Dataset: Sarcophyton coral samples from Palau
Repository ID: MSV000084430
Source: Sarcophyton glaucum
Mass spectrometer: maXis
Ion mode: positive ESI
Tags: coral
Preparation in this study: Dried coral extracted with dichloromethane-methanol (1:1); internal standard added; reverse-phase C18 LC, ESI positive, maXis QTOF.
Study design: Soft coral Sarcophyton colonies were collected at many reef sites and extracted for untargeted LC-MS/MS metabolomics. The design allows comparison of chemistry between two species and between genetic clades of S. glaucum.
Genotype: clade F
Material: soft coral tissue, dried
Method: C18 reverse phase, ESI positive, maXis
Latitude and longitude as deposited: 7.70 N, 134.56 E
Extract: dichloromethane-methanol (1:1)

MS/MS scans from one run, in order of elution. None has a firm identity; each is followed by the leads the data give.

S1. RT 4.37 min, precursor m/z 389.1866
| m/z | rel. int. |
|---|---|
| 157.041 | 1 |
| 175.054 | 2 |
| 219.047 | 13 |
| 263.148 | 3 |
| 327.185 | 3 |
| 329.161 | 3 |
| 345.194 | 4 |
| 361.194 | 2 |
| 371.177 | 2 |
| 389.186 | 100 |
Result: Tentative composition C24H25N2O3+. This scan alone may not settle the call.

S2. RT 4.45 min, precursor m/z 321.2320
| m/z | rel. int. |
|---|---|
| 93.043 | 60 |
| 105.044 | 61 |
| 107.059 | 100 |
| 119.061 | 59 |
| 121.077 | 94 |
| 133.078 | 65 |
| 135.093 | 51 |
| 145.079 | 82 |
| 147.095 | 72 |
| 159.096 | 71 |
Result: By mass alone: 121.077 C7H9N2+, 119.061 C7H7N2+. Formula: undetermined. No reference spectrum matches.

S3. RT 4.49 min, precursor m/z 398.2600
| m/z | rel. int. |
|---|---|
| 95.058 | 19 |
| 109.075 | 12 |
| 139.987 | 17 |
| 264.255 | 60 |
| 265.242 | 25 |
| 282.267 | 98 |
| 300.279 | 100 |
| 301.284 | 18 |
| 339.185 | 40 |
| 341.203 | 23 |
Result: Mass differences fit C3H9N to 339.185. Formula: undetermined. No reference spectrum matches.

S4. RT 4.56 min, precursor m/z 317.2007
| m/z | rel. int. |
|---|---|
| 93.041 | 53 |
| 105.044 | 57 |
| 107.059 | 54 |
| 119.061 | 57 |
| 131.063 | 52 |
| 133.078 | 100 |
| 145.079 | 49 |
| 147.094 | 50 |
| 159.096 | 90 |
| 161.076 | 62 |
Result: By mass alone: 119.061 C7H7N2+. Formula: undetermined. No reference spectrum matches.

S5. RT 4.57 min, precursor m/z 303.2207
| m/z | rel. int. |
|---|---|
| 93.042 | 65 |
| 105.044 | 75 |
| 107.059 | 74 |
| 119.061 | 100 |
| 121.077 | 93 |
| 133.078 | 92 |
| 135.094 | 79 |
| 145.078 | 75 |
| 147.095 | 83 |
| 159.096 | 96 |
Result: Formula: undetermined. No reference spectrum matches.

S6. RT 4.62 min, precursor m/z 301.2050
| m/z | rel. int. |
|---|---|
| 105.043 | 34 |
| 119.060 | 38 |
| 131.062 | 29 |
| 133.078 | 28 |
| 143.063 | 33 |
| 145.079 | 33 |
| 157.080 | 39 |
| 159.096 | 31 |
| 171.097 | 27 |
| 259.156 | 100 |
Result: Formula: undetermined. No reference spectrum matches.

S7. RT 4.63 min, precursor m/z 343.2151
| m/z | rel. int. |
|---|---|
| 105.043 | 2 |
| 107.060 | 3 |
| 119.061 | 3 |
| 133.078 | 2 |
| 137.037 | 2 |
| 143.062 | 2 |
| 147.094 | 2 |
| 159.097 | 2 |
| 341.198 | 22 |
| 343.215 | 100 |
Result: By mass alone: 119.061 C7H7N2+, 107.060 C6H7N2+. Formula candidates: C17H32N2O3P+ 0.20. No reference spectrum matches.

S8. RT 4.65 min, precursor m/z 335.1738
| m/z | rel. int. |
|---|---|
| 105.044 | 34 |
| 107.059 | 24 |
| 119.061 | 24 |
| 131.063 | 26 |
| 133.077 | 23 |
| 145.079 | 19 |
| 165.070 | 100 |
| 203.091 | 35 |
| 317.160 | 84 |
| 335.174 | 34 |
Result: By mass alone: 119.061 C7H7N2+. Formula: undetermined. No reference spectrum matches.
